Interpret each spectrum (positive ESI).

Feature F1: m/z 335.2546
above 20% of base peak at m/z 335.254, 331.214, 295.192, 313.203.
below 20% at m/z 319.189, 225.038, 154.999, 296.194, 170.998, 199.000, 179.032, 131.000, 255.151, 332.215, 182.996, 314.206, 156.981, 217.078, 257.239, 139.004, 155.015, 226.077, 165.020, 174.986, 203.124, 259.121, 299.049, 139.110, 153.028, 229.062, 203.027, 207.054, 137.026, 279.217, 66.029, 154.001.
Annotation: The ion is C19H36NaO3+. Another ion of the same compound would help confirm this. Some main peaks are unassigned, so the spectrum may be mixed. It comes off at 11.2 min.

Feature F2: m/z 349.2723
above 20% of base peak at m/z 179.143 [C12H19O+], 349.271 [precursor].
below 20% at m/z 123.080 [C8H11O+], 180.146, 331.260, 109.063, 293.208, 95.085 [C7H11+], 294.217.
Annotation: C22H37O3+; most likely C22H36O3 as [M+H]+. No structure assigned. A better scan would help confirm this. (p = 0.78). It comes off at 11.0 min.
Ranked candidates for C22H36O3 [M+H]+: CCCC=Cc1oc(CCCCCCCCCCC(=O)O)c(C)c1C: 30%; none of these: 70%

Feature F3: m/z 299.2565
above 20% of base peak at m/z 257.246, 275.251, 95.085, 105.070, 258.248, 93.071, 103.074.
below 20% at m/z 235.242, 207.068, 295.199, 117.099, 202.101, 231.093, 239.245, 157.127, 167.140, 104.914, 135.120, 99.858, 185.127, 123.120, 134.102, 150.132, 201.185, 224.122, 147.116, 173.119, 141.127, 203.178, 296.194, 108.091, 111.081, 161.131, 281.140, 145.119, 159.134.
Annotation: Best ion formula, uncertain: C18H35O3+. Some main peaks are unassigned, so the spectrum may be mixed. It comes off at 11.2 min.

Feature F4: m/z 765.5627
above 20% of base peak at m/z 355.263 [C24H35O2+], 357.276, 373.272 [C24H37O3+], 729.542 [C48H73O5+ loss of 2 H2O], 337.251 [C24H33O+], 356.265, 309.257 [C23H33+].
below 20% at m/z 358.281, 730.547, 310.261, 245.152 [C16H21O2+], 338.254, 339.265, 374.271, 215.177, 731.554, 217.193, 163.148 [C12H19+], 135.079.
Annotation: Best ion formula, uncertain: C48H77O7+. (p = 0.51). It comes off at 11.3 min.
Ranked candidates for C48H76O7 [M+H]+: CC(CCC(=O)OC1CCC2(C)C(CCC3C2CC(O)C2(C)C(C(C)CCC(=O)O)CCC32)C1)C1CCC2C3CCC4CC(O)CCC4(C)C3CC(=O)C12C: 24%; none of these: 76%

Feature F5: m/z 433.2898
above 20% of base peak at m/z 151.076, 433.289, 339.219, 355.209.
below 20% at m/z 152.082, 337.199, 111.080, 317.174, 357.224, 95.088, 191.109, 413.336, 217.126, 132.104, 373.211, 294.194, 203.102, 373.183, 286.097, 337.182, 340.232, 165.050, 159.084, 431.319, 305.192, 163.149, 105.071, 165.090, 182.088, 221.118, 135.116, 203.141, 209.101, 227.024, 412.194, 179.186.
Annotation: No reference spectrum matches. Formula candidates: C21H41N2O7+ (score 0.09, explains 52%). Low-mass fragments fit 163.149 C12H19+. It comes off at 10.5 min.

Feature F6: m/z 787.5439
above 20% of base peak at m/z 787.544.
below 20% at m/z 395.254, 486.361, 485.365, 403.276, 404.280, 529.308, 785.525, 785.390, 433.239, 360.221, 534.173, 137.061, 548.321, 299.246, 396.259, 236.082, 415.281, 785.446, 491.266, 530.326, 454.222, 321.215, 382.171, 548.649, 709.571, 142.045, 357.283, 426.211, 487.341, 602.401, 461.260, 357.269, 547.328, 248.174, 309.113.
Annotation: Best ion formula, uncertain: C48H76NaO7+. Another ion of the same compound would help confirm this. It comes off at 11.3 min.

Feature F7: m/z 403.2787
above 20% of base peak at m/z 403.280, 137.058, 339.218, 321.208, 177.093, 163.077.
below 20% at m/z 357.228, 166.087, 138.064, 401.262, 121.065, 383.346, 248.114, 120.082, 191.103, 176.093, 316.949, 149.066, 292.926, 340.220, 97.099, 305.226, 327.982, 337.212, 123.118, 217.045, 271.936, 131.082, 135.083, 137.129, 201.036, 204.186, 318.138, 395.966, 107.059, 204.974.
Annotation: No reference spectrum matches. No formula scored well. Low-mass fragments fit 123.118 C9H15+. It comes off at 11.5 min.

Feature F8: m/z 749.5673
above 20% of base peak at m/z 357.277 [C24H37O2+], 358.278.
below 20% at m/z 339.265, 321.242 [C20H33O3+], 201.164 [C15H21+], 243.204, 135.118 [C10H15+], 714.556, 455.321, 375.283, 107.087, 229.195 [C17H25+], 215.181, 207.143, 713.560, 340.265, 747.807, 189.161, 315.224, 462.235, 195.140, 335.209, 203.184, 257.084, 322.259, 355.266 [C24H35O2+], 362.056.
Annotation: Best ion formula, uncertain: C48H77O6+. (p = 0.75). It comes off at 11.3 min.

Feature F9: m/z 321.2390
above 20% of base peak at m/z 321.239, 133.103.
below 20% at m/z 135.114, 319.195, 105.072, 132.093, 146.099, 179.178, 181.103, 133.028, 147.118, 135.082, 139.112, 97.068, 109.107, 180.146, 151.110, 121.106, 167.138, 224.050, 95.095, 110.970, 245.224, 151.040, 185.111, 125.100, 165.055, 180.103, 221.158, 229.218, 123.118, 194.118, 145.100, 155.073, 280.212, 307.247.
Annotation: Best ion formula, uncertain: C18H34NaO3+. Another ion of the same compound would help confirm this. It comes off at 11.2 min.

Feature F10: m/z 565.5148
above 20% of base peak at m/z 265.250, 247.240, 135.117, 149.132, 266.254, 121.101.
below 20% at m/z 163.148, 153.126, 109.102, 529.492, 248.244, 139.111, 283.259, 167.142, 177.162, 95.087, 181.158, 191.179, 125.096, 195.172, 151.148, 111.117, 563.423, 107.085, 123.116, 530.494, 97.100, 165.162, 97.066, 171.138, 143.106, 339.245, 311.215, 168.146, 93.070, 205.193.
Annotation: Best ion formula, uncertain: C36H69O4+. Another ion of the same compound would help confirm this. It comes off at 11.5 min.

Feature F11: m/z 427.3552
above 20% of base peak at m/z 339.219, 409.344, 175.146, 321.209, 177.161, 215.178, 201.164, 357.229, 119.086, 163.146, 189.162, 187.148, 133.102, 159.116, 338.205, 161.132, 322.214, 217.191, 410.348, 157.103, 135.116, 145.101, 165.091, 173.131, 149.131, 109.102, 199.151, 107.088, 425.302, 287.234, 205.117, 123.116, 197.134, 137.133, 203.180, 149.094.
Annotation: Best ion formula, uncertain: C29H47O2+. Some main peaks are unassigned, so the spectrum may be mixed. It comes off at 10.6 min.

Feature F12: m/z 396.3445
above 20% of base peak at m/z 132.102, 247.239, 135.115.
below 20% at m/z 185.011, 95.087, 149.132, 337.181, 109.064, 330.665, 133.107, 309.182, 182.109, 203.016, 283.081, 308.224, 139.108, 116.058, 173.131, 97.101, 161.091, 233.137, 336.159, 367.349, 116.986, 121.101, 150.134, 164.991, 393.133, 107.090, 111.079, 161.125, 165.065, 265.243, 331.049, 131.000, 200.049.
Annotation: Best ion formula, uncertain: C24H46NO3+. It comes off at 11.5 min.

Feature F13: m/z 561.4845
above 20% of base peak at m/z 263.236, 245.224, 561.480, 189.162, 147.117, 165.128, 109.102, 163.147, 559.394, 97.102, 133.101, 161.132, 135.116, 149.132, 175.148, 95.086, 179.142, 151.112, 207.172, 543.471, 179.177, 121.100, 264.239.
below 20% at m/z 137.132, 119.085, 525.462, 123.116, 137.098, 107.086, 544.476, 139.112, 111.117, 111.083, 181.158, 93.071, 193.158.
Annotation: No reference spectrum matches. Formula candidates: C34H66NaO4+ (score 0.13, explains 95%). Low-mass fragments fit 147.117 C11H15+, 111.117 C8H15+, 109.102 C8H13+, 107.086 C8H11+, 97.102 C7H13+, 95.086 C7H11+, 93.071 C7H9+. It comes off at 10.9 min.

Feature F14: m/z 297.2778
above 20% of base peak at m/z 135.116 [C10H15+], 121.101 [C9H13+], 149.133 [C11H17+], 109.102 [C8H13+], 107.085 [C8H11+], 95.087 [C7H11+], 163.148 [C12H19+], 247.239, 265.255, 97.101 [C7H13+], 93.072, 123.118 [C9H15+].
below 20% at m/z 97.067, 91.056, 125.096 [C8H13O+], 177.164, 191.177, 141.128 [C9H17O+], 248.246, 122.106, 108.087, 181.159 [C12H21O+], 111.081 [C7H11O+], 209.195, 105.069 [C8H9+], 139.112 [C9H15O+], 141.006, 169.158 [C11H21O+], 119.087 [C9H11+], 205.193, 111.118 [C8H15+], 257.100, 195.179, 266.255, 151.150, 179.178 [C13H23+].
Annotation: Likely the lipid FA 18:1 methyl ester (C19H36O2, [M+H]+). (p = 0.89). It comes off at 10.9 min.

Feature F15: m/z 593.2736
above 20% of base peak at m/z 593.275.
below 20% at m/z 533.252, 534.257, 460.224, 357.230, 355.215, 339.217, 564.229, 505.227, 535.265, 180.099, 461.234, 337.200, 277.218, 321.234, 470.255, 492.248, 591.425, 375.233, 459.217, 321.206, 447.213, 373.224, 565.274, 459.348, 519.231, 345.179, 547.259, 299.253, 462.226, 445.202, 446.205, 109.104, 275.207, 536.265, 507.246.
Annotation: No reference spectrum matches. No formula scored well. Neutral losses: C2H4O2 to 533.252, C5H8O4 to 461.234. It comes off at 10.7 min.

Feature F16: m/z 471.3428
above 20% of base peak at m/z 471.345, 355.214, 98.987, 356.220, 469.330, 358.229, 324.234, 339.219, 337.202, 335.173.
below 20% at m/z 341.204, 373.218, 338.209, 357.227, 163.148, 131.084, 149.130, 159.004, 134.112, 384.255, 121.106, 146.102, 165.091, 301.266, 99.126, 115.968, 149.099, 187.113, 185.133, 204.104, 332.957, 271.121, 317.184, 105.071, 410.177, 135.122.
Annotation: Best ion formula, uncertain: C30H47O4+. This spectrum alone may not be enough to confirm it. Some main peaks are unassigned, so the spectrum may be mixed. It comes off at 10.6 min.

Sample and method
Species: Homo sapiens
Acquired on: maXis
This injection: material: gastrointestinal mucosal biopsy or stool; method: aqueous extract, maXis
Study: Human dataset
